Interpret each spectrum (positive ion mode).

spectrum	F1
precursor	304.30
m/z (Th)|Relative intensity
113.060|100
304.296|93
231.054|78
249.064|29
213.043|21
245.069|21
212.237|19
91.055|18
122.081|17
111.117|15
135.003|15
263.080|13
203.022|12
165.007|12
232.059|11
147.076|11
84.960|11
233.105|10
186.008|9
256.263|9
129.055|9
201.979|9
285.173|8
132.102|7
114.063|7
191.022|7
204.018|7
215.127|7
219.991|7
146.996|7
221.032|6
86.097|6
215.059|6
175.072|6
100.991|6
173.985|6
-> Small ions: 111.117 C8H15+, 91.055 C7H7+, 86.097 C5H12N+. Formula: undetermined. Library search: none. Observed at 19.5 min.

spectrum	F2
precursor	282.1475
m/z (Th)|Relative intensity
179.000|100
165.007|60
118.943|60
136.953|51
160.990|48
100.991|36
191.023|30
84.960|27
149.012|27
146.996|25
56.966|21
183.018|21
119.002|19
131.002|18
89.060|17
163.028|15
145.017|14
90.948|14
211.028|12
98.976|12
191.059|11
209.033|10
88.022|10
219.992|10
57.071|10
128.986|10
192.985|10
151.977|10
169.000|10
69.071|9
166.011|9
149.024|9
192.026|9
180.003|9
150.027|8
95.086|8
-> Likely metal adduct ion. Confidence 0.53. Observed at 19.5 min.

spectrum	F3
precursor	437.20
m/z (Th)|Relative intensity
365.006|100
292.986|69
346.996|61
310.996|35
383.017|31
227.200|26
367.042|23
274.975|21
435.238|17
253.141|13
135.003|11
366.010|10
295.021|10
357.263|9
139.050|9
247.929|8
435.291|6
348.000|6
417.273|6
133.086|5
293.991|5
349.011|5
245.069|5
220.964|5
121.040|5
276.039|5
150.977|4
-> Small ions: 139.050 C6H7N2O2+, 133.086 C6H13O3+. Formula: undetermined. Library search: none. Observed at 19.5 min.

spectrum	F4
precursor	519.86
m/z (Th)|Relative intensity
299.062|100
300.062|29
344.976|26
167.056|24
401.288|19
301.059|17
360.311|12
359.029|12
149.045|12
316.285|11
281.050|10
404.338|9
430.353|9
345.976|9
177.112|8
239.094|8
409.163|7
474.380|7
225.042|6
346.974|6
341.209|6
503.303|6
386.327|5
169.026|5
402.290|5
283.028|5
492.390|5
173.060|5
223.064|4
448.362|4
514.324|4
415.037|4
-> Likely siloxane background ion. Confidence 0.95. Observed at 19.5 min.

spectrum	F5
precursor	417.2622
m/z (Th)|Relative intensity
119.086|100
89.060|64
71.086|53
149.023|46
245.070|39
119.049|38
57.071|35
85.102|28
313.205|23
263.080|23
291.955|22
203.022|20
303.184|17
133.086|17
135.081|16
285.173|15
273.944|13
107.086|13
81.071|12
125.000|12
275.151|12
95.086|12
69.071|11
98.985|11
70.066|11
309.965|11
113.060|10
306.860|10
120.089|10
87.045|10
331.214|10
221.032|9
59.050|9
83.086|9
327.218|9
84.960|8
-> Small ions: 133.086 C6H13O3+, 119.086 C9H11+, 113.060 C6H9O2+, 107.086 C8H11+, 95.086 C7H11+, 89.060 C4H9O2+, 87.045 C4H7O2+, 85.102 C6H13+, 83.086 C6H11+, 81.071 C6H9+, 71.086 C5H11+, 70.066 C4H8N+, 69.071 C5H9+, 59.050 C3H7O+. Formula: undetermined. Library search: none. Observed at 19.5 min.

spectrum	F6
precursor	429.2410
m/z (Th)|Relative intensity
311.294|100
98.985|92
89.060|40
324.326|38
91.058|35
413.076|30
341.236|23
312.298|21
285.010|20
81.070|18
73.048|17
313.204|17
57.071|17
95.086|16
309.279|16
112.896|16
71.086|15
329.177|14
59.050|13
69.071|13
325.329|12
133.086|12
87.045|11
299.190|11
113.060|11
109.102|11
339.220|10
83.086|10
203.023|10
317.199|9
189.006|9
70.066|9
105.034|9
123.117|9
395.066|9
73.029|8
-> Small ions: 123.117 C9H15+, 113.060 C6H9O2+, 109.102 C8H13+, 95.086 C7H11+, 89.060 C4H9O2+, 87.045 C4H7O2+, 83.086 C6H11+, 81.070 C6H9+, 73.029 C3H5O2+, 71.086 C5H11+, 70.066 C4H8N+, 69.071 C5H9+. Formula: undetermined. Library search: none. Observed at 19.5 min.

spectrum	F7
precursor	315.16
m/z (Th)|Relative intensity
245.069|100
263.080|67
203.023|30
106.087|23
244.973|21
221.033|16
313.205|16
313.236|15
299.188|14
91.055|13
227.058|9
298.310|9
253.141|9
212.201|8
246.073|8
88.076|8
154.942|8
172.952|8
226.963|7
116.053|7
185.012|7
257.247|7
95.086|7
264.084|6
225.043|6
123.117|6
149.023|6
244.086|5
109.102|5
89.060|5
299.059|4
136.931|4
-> Small ions: 123.117 C9H15+, 106.087 C4H12NO2+, 95.086 C7H11+, 91.055 C7H7+, 88.076 C4H10NO+. Formula: undetermined. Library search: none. Observed at 19.5 min.

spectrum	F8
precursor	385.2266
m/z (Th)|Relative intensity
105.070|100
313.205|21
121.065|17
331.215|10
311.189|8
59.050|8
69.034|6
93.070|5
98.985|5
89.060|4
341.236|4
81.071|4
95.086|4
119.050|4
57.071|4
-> Small ions: 121.065 C8H9O+, 105.070 C8H9+, 93.070 C7H9+, 69.034 C4H5O+, 59.050 C3H7O+. Formula: undetermined. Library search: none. Observed at 19.5 min.

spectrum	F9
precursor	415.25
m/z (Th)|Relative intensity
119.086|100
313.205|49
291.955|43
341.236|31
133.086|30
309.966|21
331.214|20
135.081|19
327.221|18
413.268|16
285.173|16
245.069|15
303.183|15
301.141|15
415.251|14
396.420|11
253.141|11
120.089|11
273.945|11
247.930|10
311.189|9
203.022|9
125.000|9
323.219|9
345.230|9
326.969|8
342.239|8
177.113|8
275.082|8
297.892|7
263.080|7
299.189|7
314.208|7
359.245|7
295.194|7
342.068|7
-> Small ions: 135.081 C9H11O+, 133.086 C6H13O3+, 119.086 C9H11+. Formula: undetermined. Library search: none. Observed at 19.5 min.

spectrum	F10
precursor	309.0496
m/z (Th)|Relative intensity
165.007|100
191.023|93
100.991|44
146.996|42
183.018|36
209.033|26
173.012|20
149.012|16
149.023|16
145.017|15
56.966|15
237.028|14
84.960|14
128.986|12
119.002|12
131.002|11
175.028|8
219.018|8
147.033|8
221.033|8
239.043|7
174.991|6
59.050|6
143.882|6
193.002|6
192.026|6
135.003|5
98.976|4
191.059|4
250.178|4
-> Likely metal adduct ion. Confidence 0.65. Observed at 19.6 min.

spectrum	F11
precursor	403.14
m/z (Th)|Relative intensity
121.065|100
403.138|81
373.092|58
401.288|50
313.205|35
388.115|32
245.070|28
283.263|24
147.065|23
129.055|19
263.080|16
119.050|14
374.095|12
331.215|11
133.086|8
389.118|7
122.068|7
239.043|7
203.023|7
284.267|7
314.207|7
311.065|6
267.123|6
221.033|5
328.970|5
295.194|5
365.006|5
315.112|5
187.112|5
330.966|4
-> Small ions: 133.086 C6H13O3+, 129.055 C6H9O3+, 121.065 C8H9O+. Formula: undetermined. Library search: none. Observed at 19.6 min.

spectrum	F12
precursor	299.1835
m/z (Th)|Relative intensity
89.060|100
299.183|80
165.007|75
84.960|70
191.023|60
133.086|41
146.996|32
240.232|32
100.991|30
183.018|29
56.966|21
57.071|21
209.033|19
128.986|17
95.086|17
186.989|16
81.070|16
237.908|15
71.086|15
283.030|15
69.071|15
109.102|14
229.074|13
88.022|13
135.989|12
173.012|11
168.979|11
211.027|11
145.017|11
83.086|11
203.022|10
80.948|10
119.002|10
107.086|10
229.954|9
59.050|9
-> Small ions: 133.086 C6H13O3+, 109.102 C8H13+, 107.086 C8H11+, 95.086 C7H11+, 89.060 C4H9O2+, 83.086 C6H11+, 81.070 C6H9+, 71.086 C5H11+, 69.071 C5H9+, 59.050 C3H7O+. Formula: undetermined. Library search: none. Observed at 19.6 min.

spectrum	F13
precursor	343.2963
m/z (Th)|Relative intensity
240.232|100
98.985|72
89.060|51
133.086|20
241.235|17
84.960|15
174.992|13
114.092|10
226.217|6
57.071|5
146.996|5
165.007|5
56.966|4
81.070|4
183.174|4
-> Small ions: 114.092 C6H12NO+, 89.060 C4H9O2+, 57.071 C4H9+. Formula: undetermined. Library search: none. Observed at 19.6 min.

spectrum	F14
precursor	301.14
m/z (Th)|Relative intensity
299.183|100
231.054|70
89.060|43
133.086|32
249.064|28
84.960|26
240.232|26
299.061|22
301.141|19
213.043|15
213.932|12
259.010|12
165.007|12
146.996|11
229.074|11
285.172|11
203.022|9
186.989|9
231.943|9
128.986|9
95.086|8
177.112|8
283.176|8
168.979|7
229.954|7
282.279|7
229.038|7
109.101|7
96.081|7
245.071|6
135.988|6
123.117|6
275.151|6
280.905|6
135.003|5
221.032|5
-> Small ions: 123.117 C9H15+, 109.101 C8H13+, 96.081 C6H10N+, 95.086 C7H11+, 89.060 C4H9O2+. Formula: undetermined. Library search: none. Observed at 19.6 min.

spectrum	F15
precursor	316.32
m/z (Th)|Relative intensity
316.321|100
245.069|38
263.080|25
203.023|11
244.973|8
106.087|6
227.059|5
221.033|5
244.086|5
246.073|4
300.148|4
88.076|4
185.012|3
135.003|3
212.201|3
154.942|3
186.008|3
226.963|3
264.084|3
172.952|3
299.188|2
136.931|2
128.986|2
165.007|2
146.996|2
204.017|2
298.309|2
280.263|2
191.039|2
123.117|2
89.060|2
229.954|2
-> Small ions: 106.087 C4H12NO2+, 88.076 C4H10NO+. Formula: undetermined. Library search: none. Observed at 19.6 min.

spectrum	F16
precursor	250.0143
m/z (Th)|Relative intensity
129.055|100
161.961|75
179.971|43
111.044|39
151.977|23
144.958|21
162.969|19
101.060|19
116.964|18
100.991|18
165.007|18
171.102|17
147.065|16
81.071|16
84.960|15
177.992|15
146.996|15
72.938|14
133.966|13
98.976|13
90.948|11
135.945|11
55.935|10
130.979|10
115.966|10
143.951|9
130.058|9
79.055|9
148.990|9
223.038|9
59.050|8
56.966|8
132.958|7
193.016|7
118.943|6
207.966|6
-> Reads as iron adduct ion (FeC8H10N4O2+). Confidence 0.82. Observed at 19.6 min.

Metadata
Organism: Theonella swinhoei
Instrument: Q Exactive
Preparation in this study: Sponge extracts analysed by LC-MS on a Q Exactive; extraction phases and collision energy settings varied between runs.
Title: Theonella swinhoei (white chemotype)
Accession: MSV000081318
